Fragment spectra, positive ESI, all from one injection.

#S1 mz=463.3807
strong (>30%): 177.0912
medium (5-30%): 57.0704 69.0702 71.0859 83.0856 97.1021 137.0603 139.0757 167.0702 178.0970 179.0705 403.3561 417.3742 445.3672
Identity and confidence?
Likely formula C29H50O4 ([M+H]+, ion C29H51O4+). Retention 5.8 min.
Assigned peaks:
  57.0704 = C4H9+
  69.0702 = C5H9+
  71.0859 = C5H11+
  83.0856 = C6H11+
  97.1021 = C7H13+
  137.0603 = C8H9O2+
  139.0757 = C8H11O2+
  167.0702 = C9H11O3+
  177.0912 = C11H13O2+
  179.0705 = C10H11O3+
  403.3561 = C27H47O2+ (loss of C2H4O2)
  417.3742 = C28H49O2+ (loss of CH2O2)
  445.3672 = C29H49O3+ (loss of H2O)
Candidates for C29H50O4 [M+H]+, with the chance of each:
  CC1=C(C)C(=O)C2(CCC(C)(O)CCCC(C)CCCC(C)CCCC(C)C)OC2(C)C1=O (0.12)
  Alpha-Tocospiro A, CC(=O)C1(O)C(C)=C(C)C(=O)C12CCC(C)(CCCC(C)CCCC(C)CCCC(C)C)O2 (0.08)
  CC1=C(CCC(C)(O)CCCC(C)CCCC(C)CCCC(C)C)C(=O)C2(C)OC2(C)C1=O (0.08)
  CC(=O)C12OC(C)(CCCC(C)CCCC(C)CCCC(C)C)CCC1(O)C(=O)C(C)=C2C (0.06)
  CC1=C(C)C(=O)C2(CCC(C)(CCCC(C)CCCC(C)CCCC(C)C)O2)C(C)(O)C1=O (0.04)
  other (0.62)

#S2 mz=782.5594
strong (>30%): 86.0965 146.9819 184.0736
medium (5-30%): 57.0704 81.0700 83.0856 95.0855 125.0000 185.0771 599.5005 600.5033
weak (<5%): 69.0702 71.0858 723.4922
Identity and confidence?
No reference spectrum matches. No formula scored well. By mass alone: 95.0855 C7H11+, 86.0965 C5H12N+, 83.0856 C6H11+, 81.0700 C6H9+, 57.0704 C4H9+. Retention 7.7 min.

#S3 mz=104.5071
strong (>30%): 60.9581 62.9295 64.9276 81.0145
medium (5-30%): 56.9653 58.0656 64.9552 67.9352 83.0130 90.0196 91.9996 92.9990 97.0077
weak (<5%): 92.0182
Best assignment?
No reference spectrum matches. No formula scored well. Retention 7.9 min.

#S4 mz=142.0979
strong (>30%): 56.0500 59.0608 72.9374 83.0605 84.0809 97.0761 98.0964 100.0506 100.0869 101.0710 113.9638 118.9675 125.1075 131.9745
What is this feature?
The ion is C6H12N3O+. Retention 7.7 min.
Assigned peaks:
  56.0500 = C3H6N+ (loss of C3H6N2O)
  59.0608 = C2H7N2+ (loss of C4H5NO)
  83.0605 = C4H7N2+ (loss of C2H5NO)
  84.0809 = C5H10N+ (loss of CH2N2O)
  97.0761 = C5H9N2+ (loss of CH3NO)
  100.0506 = C3H6N3O+ (loss of C3H6)
  100.0869 = C4H10N3+ (loss of C2H2O)
  101.0710 = C4H9N2O+ (loss of C2H3N)

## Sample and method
Species: Mus musculus
MS platform: Q-Exactive
Preparation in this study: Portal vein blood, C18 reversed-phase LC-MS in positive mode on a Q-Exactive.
Time: 6 weeks
Medium: high-fat diet
Genotype: LDLR knockout
Treatment: intermittent hypoxia (IHH)
Latitude and longitude as deposited: 32.84 N, 117.26 W
Material: portal vein blood
Method: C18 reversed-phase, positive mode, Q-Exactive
Dataset: Mouse Blood Metabolites
Repository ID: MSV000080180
